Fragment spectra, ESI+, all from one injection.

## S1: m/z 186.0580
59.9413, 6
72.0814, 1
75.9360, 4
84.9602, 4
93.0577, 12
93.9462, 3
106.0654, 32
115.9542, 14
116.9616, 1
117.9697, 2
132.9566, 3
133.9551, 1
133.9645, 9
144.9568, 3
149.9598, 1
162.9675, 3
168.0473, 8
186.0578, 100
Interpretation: Tentative composition C8H12NO2S+. This spectrum alone may not be enough to confirm it. Confidence 0.72. Elutes at 259 s. Energy setting: 40.
Peak assignments: 93.0577 C6H7N+•; 106.0654 C7H8N+; 168.0473 C8H10NOS+; 186.0578 C8H12NO2S+ (precursor)

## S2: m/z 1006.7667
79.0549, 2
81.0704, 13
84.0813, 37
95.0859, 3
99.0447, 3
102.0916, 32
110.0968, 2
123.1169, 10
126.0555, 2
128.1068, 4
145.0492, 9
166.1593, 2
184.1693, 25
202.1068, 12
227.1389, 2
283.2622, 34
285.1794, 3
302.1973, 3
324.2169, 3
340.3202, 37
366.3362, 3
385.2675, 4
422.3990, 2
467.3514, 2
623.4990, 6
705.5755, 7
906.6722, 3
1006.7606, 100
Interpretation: Fragments with one fitting formula: 166.1593 C11H20N+, 123.1169 C9H15+, 110.0968 C7H12N+, 99.0447 C5H7O2+, 95.0859 C7H11+, 84.0813 C5H10N+, 81.0704 C6H9+, 79.0549 C6H7+. Often a marker: 84.0813 (lysine or pipecolate immonium); isomers are possible. No formula scored well. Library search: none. Elutes at 260 s. Energy setting: 40.

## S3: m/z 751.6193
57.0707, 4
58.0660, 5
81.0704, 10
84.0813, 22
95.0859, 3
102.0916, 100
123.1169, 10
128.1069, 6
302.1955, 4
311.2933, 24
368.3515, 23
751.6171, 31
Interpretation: Fragments with one fitting formula: 123.1169 C9H15+, 84.0813 C5H10N+, 81.0704 C6H9+, 58.0660 C3H8N+. Often a marker: 84.0813 (lysine or pipecolate immonium); isomers are possible. No formula scored well. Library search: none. Elutes at 262 s. Energy setting: 40.

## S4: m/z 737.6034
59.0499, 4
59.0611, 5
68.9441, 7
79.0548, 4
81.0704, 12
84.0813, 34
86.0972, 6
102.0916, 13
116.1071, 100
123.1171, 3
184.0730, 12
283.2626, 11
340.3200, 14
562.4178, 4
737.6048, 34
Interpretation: Fragments with one fitting formula: 86.0972 C5H12N+, 84.0813 C5H10N+, 81.0704 C6H9+. Often a marker: 84.0813 (lysine or pipecolate immonium); isomers are possible. Ranked ion formulas (unconfirmed): C43H81N2O7+ 0.47. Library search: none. Elutes at 264 s. Energy setting: 40.

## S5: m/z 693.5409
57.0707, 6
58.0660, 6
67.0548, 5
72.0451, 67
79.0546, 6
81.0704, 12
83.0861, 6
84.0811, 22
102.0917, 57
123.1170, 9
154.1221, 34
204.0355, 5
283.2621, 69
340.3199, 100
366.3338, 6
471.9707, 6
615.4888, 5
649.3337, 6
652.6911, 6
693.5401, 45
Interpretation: Fragments with one fitting formula: 123.1170 C9H15+, 84.0811 C5H10N+, 83.0861 C6H11+, 81.0704 C6H9+, 79.0546 C6H7+, 72.0451 C3H6NO+, 58.0660 C3H8N+, 57.0707 C4H9+. Often a marker: 84.0811 (lysine or pipecolate immonium); isomers are possible. No formula scored well. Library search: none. Elutes at 268 s. Energy setting: 40.

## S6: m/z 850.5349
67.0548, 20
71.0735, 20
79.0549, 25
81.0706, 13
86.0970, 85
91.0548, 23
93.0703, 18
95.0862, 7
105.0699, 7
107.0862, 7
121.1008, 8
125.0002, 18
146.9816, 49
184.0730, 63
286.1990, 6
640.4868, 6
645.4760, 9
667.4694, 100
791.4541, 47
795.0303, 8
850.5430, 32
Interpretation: Ion C48H78NNaO8P+, likely [M+Na]+ of C48H78NO8P; structure open. Likely class: Glycerophospholipids. Confidence 0.88. Elutes at 268 s. Energy setting: 40.
Peak assignments: 67.0548 C5H7+; 79.0549 C6H7+; 81.0706 C6H9+; 86.0970 C5H12N+; 91.0548 C7H7+; 93.0703 C7H9+; 95.0862 C7H11+; 105.0699 C8H9+; 107.0862 C8H11+; 121.1008 C9H13+; 146.9816 C2H5NaO4P+; 286.1990 C13H29NNaO4+; 850.5430 C48H78NNaO8P+ (precursor)

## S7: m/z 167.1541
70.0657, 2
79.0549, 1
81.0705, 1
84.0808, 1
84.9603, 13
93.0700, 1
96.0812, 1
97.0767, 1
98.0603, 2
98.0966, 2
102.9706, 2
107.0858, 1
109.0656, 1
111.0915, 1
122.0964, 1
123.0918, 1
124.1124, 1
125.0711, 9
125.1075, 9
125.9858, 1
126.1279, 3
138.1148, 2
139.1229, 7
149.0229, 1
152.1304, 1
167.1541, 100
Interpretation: Ion formula C10H19N2+; adduct and structure open. Elutes at 270 s. Energy setting: 40.

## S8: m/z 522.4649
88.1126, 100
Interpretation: Fragments with one fitting formula: 88.1126 C5H14N+. Ranked ion formulas (unconfirmed): C29H65NO4P+ 0.63. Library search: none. Elutes at 271 s. Energy setting: 40.

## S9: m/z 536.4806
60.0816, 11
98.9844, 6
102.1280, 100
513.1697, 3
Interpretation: Fragments with one fitting formula: 102.1280 C6H16N+, 60.0816 C3H10N+. Ranked ion formulas (unconfirmed): C37H62NO+ 0.34. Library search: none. Elutes at 271 s. Energy setting: 40.

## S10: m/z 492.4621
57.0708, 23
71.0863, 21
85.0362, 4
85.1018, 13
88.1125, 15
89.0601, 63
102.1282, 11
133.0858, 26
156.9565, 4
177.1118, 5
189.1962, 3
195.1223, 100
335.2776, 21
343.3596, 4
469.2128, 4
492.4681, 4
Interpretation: Tentative composition C28H62NO5+. Confidence 0.68. Elutes at 272 s. Energy setting: 40.
Candidates for C28H58O5 [M+NH4]+, with the chance of each: 0.27 1-[2-[2-[2-(2-decoxyethoxy)ethoxy]ethoxy]ethoxy]decane, CCCCCCCCCCOCCOCCOCCOCCOCCCCCCCCCC; 0.73 something else
Peak assignments: 57.0708 C4H9+; 71.0863 C5H11+; 85.1018 C6H13+; 195.1223 C8H19O5+; 492.4681 C28H62NO5+ (precursor)

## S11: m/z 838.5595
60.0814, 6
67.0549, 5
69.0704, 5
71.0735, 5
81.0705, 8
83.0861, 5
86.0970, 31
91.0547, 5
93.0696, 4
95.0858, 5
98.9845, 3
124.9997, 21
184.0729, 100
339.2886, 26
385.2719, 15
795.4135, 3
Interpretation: Tentative composition C46H81NO10P+. This ion alone may not settle the call. Confidence 0.83. Elutes at 272 s. Energy setting: 40.
Peak assignments: 67.0549 C5H7+; 69.0704 C5H9+; 81.0705 C6H9+; 83.0861 C6H11+; 91.0547 C7H7+; 95.0858 C7H11+; 124.9997 C2H6O4P+; 184.0729 C5H15NO4P+; 339.2886 C21H39O3+; 385.2719 C18H42O6P+

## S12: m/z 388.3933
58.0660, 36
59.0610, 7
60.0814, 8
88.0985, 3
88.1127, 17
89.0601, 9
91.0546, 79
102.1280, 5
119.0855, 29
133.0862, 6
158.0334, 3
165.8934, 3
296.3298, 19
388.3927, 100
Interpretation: Likely N-Benzyldimethylstearyl ammonium, CCCCCCCCCCCCCCCCCC[N+](C)(C)Cc1ccccc1 or a close isomer (C27H50N, [M]+). Likely class: Benzene and substituted derivatives. Confidence 0.80. The spectrum may be mixed. Elutes at 273 s. Energy setting: 40.
Candidates for C27H50N [M]+, with the chance of each: 0.80 N-Benzyldimethylstearyl ammonium, CCCCCCCCCCCCCCCCCC[N+](C)(C)Cc1ccccc1; 0.12 hexadecyl-dimethyl-(1-phenylpropan-2-yl)azanium, CCCCCCCCCCCCCCCC[N+](C)(C)C(C)Cc1ccccc1; 0.08 something else
Peak assignments: 58.0660 C3H8N+; 60.0814 C3H10N+; 88.1127 C5H14N+; 91.0546 C7H7+; 102.1280 C6H16N+; 119.0855 C9H11+; 388.3927 C27H50N+ (precursor)

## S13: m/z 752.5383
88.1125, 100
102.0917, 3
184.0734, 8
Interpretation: Fragments with one fitting formula: 88.1125 C5H14N+. Ranked ion formulas (unconfirmed): C39H79NO10P+ 0.21; C39H80NO8P2+ 0.10. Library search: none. Elutes at 275 s. Energy setting: 40.

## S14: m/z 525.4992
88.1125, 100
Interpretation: Fragments with one fitting formula: 88.1125 C5H14N+. Ranked ion formulas (unconfirmed): C32H65N2O3+ 0.71. The first would be C32H64N2O3 as [M+H]+. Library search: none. Elutes at 278 s. Energy setting: 40.

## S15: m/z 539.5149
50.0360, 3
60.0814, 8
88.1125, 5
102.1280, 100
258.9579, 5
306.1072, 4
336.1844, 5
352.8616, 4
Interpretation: Fragments with one fitting formula: 102.1280 C6H16N+, 88.1125 C5H14N+, 60.0814 C3H10N+. Ranked ion formulas (unconfirmed): C33H67N2O3+ 0.22. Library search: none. Elutes at 278 s. Energy setting: 40.

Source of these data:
Organism or sample type: Mus musculus
MS platform: Thermo Q Exactive Plus Orbitrap
Material: heart
Time: 3 days post-surgery
Genotype: Fgf21 floxed control (wild type)
Treatment: transverse aortic constriction
Method: positive ion mode, reversed phase C18
This injection: surgery: TAC
Title: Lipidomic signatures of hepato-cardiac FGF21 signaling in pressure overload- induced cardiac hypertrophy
